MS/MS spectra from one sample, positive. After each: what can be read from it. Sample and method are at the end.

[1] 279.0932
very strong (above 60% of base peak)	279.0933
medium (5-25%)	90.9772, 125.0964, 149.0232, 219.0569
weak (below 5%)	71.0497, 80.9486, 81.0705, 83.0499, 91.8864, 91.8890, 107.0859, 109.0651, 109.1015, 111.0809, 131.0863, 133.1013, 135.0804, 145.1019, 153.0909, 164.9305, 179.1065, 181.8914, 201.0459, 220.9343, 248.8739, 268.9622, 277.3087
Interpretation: Ion formula C18H16OP+; adduct and structure open. A better scan would help confirm this. RT 3.4 min.

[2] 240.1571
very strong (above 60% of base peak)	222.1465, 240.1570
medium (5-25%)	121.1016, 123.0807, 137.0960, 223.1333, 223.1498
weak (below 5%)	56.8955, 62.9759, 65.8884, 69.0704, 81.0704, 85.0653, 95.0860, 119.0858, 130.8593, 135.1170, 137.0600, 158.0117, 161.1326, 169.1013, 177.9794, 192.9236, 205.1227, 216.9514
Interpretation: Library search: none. No confident formula. Precursor loses H2O to 222.1465. RT 3.4 min.

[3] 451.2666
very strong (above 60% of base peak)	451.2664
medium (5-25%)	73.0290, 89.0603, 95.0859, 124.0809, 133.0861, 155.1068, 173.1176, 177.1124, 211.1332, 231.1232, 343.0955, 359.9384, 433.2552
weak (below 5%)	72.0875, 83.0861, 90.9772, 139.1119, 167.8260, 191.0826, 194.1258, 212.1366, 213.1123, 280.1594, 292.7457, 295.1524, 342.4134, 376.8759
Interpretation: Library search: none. Ranked ion formulas (unconfirmed): C23H40NaO7+ 0.57. If right, neutral C23H40O7, [M+Na]+. Under C23H40NaO7+: fragments: 295.1524 C14H24NaO5+, 231.1232 C11H19O5+, 213.1123 C11H17O4+, 211.1332 C12H19O3+, 177.1124 C8H17O4+, 173.1176 C9H17O3+, 155.1068 C9H15O2+, 139.1119 C9H15O+, 133.0861 C6H13O3+, 95.0859 C7H11+, 89.0603 C4H9O2+, 83.0861 C6H11+, 73.0290 C3H5O2+. RT 3.5 min.

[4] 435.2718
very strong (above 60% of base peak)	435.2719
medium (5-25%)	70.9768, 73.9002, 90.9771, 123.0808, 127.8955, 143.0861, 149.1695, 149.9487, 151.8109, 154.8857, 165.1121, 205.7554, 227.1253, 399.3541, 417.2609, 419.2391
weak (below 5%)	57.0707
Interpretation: Tentative composition C23H40NaO6+. This ion alone may not settle the call. RT 3.3 min.

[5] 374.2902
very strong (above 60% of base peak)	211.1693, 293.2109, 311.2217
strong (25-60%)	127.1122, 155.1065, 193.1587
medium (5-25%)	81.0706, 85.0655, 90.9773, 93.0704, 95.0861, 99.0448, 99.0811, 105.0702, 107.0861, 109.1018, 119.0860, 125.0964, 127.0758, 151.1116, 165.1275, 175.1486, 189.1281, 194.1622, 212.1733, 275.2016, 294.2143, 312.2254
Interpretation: Tentative composition C20H40NO5+. A better scan would help confirm this. RT 3.5 min.
Peak assignments: 81.0706 = C6H9+; 85.0655 = C5H9O+; 93.0704 = C7H9+; 95.0861 = C7H11+; 99.0448 = C5H7O2+; 99.0811 = C6H11O+; 105.0702 = C8H9+; 107.0861 = C8H11+; 109.1018 = C8H13+; 119.0860 = C9H11+; 125.0964 = C8H13O+; 127.0758 = C7H11O2+; 127.1122 = C8H15O+; 151.1116 = C10H15O+; 155.1065 = C9H15O2+; 165.1275 = C11H17O+; 175.1486 = C13H19+; 189.1281 = C13H17O+; 193.1587 = C13H21O+; 211.1693 = C13H23O2+; 275.2016 = C18H27O2+; 311.2217 = C18H31O4+

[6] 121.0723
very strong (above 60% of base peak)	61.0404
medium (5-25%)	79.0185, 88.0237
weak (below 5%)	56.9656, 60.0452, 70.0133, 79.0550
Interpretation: Tentative composition C2H9N4O2+. RT 3.4 min.

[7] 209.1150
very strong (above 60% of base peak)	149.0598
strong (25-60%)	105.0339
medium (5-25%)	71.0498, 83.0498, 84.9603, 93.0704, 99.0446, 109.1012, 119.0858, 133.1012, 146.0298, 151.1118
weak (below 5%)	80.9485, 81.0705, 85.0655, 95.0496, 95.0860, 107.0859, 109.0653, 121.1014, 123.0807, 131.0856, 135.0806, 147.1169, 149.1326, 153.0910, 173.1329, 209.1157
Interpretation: Tentative composition C10H18NaO3+. The call may need more than this one scan. Much of the strong signal is not assigned to this ion. RT 3.4 min.

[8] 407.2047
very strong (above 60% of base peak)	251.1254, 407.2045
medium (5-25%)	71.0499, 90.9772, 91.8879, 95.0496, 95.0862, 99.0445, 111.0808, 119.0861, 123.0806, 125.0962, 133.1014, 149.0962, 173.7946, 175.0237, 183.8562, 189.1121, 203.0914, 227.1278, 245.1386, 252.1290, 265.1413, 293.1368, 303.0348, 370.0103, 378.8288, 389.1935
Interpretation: Ion C20H32NaO7+, likely [M+Na]+ of C20H32O7; structure open. A better scan would help confirm this. RT 3.5 min.
Peak assignments: 71.0499 = C4H7O+; 95.0496 = C6H7O+; 95.0862 = C7H11+; 99.0445 = C5H7O2+; 111.0808 = C7H11O+; 119.0861 = C9H11+; 123.0806 = C8H11O+; 125.0962 = C8H13O+; 133.1014 = C10H13+; 149.0962 = C10H13O+; 175.0237 = C6H7O6+; 189.1121 = C9H17O4+; 203.0914 = C9H15O5+; 227.1278 = C12H19O4+; 245.1386 = C12H21O5+; 251.1254 = C12H20NaO4+; 265.1413 = C13H22NaO4+; 293.1368 = C14H22NaO5+; 407.2045 = precursor

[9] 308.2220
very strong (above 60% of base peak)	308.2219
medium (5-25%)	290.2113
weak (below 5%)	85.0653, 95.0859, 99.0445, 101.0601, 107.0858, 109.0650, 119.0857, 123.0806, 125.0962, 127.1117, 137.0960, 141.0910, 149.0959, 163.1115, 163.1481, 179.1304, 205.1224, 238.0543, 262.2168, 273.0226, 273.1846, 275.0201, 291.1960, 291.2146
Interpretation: Ion formula C18H30NO3+; adduct and structure open. RT 3.5 min.

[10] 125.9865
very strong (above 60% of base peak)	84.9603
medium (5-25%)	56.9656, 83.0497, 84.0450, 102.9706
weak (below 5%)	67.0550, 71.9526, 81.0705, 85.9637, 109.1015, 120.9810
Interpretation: Likely calcium adduct ion: CaC3H4NO2+. RT 3.3 min.

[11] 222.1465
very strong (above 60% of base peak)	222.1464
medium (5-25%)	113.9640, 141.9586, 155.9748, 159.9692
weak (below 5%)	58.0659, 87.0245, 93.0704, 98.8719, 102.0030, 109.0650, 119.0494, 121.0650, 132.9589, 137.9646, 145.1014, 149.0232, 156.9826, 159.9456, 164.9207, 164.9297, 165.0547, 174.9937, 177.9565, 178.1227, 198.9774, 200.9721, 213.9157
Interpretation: Ion formula C11H21NNaO2+; adduct and structure open. This ion alone may not settle the call. RT 3.4 min.

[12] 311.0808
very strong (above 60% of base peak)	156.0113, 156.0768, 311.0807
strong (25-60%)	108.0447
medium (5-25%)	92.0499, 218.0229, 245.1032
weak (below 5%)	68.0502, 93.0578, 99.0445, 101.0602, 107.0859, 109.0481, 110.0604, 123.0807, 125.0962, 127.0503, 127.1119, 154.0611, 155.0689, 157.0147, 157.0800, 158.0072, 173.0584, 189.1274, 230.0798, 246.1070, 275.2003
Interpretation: Likely Sulfadimethoxine, COc1cc(NS(=O)(=O)c2ccc(N)cc2)nc(OC)n1 (C12H14N4O4S, [M+H]+). Class: Benzene and substituted derivatives. RT 3.4 min.
Possible structures for C12H14N4O4S [M+H]+ (probability): Sulfadimethoxine, COc1cc(NS(=O)(=O)c2ccc(N)cc2)nc(OC)n1 0.79; sulphamoprine, COc1cc(OC)nc(NS(=O)(=O)c2ccc(N)cc2)n1 0.09; Sulfadoxine, COc1ncnc(NS(=O)(=O)c2ccc(N)cc2)c1OC 0.05; other 0.07
Peak assignments: 68.0502 = C4H6N+; 92.0499 = C6H6N+ (piece *c1ccc(N)cc1); 108.0447 = C6H6NO+; 156.0113 = C6H6NO2S+ (piece *S(=O)(=O)c1ccc(N)cc1); 156.0768 = C6H10N3O2+ (piece *Nc1cc(OC)nc(OC)n1); 218.0229 = C6H8N3O4S+ (piece *S(=O)(=O)Nc1cc(OC)nc(OC)n1); 245.1032 = C12H13N4O2+; 311.0807 = precursor

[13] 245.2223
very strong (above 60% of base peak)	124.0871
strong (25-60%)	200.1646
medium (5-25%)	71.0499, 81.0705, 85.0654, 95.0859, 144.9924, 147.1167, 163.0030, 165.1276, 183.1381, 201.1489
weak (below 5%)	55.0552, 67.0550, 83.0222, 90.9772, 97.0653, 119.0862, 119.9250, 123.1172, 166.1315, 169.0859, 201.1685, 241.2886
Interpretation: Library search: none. No confident formula. Precursor loses C2H7N to 200.1646. By mass alone: 85.0654 C5H9O+. RT 3.4 min.

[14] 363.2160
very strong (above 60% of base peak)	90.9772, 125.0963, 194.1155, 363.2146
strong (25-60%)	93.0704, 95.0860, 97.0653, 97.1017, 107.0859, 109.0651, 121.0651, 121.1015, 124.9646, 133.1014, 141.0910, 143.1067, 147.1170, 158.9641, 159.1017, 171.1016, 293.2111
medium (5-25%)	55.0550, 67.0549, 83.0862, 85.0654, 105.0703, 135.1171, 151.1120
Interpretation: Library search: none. No confident formula. By mass alone: 171.1016 C9H15O3+, 159.1017 C8H15O3+, 151.1120 C10H15O+, 147.1170 C11H15+, 143.1067 C8H15O2+, 135.1171 C10H15+, 133.1014 C10H13+, 125.0963 C8H13O+, 121.1015 C9H13+, 121.0651 C8H9O+, 109.0651 C7H9O+, 107.0859 C8H11+, 105.0703 C8H9+, 97.1017 C7H13+, 97.0653 C6H9O+, 95.0860 C7H11+, 93.0704 C7H9+, 85.0654 C5H9O+, 83.0862 C6H11+. RT 3.5 min.

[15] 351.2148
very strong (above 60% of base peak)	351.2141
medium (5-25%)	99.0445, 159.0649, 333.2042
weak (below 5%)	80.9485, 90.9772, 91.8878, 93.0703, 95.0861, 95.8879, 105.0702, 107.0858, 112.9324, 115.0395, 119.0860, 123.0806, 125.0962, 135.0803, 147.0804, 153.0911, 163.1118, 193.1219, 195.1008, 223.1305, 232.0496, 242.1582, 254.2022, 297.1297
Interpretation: Tentative composition C18H32NaO5+. This ion alone may not settle the call. RT 3.4 min.
Peak assignments: 93.0703 = C7H9+; 95.0861 = C7H11+; 99.0445 = C5H7O2+; 105.0702 = C8H9+; 107.0858 = C8H11+; 115.0395 = C5H7O3+; 119.0860 = C9H11+; 123.0806 = C8H11O+; 125.0962 = C8H13O+; 135.0803 = C9H11O+; 147.0804 = C10H11O+; 153.0911 = C9H13O2+; 159.0649 = C7H11O4+; 163.1118 = C11H15O+; 223.1305 = C11H20NaO3+; 333.2042 = C18H30NaO4+; 351.2141 = precursor

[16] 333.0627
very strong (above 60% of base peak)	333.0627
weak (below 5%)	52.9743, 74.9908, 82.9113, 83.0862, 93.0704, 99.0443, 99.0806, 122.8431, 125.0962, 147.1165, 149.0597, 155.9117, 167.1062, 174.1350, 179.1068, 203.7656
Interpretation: Likely Sulfadimethoxine, COc1cc(NS(=O)(=O)c2ccc(N)cc2)nc(OC)n1 (C12H14N4O4S, [M+Na]+). Class: Benzene and substituted derivatives. This ion alone may not settle the call. RT 3.4 min.
Peak assignments: 74.9908 = C2H3OS+; 83.0862 = C6H11+; 93.0704 = C7H9+; 99.0443 = C5H7O2+; 99.0806 = C6H11O+; 125.0962 = C8H13O+; 149.0597 = C9H9O2+; 167.1062 = C8H13N3O+•; 179.1068 = C9H13N3O+•; 333.0627 = precursor

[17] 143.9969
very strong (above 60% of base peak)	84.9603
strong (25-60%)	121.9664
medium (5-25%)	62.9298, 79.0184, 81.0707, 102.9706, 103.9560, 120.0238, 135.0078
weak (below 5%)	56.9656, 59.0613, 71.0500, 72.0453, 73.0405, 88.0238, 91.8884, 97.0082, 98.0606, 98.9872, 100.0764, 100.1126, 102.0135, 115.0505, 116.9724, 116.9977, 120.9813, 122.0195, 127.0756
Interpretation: Reads as inorganic or metal-containing ion. RT 3.5 min.

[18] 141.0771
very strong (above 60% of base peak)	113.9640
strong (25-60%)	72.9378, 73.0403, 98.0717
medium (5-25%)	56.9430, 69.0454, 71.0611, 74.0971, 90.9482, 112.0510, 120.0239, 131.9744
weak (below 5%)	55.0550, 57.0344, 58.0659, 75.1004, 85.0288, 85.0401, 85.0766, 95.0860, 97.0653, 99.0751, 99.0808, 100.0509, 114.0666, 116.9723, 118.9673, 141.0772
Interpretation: Tentative composition C5H9N4O+. Much of the strong signal is not assigned to this ion. RT 3.5 min.

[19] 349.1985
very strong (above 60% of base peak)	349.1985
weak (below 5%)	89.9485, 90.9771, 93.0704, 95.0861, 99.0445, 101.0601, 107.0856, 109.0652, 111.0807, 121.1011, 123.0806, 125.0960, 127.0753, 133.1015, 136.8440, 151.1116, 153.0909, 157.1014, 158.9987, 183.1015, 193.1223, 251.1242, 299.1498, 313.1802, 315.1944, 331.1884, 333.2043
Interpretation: Tentative composition C18H30NaO5+. A better scan would help confirm this. RT 3.4 min.
Peak assignments: 93.0704 = C7H9+; 95.0861 = C7H11+; 99.0445 = C5H7O2+; 101.0601 = C5H9O2+; 107.0856 = C8H11+; 109.0652 = C7H9O+; 111.0807 = C7H11O+; 121.1011 = C9H13+; 123.0806 = C8H11O+; 125.0960 = C8H13O+; 127.0753 = C7H11O2+; 133.1015 = C10H13+; 151.1116 = C10H15O+; 153.0909 = C9H13O2+; 157.1014 = C12H13+; 183.1015 = C10H15O3+; 193.1223 = C12H17O2+; 331.1884 = C18H28NaO4+; 349.1985 = precursor

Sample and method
Source given for the study: Homo sapiens
Instrument: Q Exactive
Study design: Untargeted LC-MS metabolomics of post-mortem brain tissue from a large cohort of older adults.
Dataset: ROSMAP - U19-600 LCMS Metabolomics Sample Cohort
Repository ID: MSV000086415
